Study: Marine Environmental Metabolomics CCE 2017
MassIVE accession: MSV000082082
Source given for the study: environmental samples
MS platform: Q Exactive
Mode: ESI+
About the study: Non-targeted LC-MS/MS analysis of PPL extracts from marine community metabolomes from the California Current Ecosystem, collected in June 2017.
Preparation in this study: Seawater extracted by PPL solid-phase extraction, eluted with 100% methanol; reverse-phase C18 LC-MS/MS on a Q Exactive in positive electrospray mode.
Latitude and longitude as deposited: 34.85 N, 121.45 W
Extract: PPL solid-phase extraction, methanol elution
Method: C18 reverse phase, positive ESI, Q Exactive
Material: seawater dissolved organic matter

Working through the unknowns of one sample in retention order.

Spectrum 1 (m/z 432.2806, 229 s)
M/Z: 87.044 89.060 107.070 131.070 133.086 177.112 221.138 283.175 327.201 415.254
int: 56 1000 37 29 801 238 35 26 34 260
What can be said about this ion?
By mass alone: 133.086 C6H13O3+, 89.060 C4H9O2+, 87.044 C4H7O2+. Often a marker: 133.086 (polyethylene glycol unit), 89.060 (polyethylene glycol unit); isomers are possible. No confident formula. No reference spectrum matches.

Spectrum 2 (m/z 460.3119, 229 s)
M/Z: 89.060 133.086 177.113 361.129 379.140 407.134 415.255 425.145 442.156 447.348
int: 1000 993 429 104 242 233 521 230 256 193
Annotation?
By mass alone: 133.086 C6H13O3+, 89.060 C4H9O2+. Often a marker: 133.086 (polyethylene glycol unit), 89.060 (polyethylene glycol unit); isomers are possible. No confident formula. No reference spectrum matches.

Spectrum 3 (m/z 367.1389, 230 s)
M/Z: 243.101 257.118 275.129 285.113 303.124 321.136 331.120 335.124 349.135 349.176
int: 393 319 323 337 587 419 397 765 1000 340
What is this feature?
No confident formula. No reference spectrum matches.

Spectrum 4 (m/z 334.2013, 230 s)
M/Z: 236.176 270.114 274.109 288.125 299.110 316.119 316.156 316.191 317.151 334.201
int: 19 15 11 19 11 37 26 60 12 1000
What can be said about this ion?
No confident formula. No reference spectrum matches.

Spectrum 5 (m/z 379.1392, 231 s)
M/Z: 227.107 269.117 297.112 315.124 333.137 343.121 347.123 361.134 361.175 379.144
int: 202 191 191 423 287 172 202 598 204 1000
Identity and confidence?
No confident formula. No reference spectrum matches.

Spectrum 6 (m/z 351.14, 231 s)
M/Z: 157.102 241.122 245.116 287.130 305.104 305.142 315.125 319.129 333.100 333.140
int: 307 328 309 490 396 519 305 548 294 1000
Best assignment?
Likely calcium adduct ion: CaC18H28O2Cl+. (p = 0.57)

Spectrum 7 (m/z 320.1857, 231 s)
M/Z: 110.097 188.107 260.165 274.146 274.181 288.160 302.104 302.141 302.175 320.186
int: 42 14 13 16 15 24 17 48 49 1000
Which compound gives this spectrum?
By mass alone: 110.097 C7H12N+. No confident formula. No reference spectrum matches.

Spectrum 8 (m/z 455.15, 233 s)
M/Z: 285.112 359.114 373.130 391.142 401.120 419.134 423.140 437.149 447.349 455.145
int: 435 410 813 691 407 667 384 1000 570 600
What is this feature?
No confident formula. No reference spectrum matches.
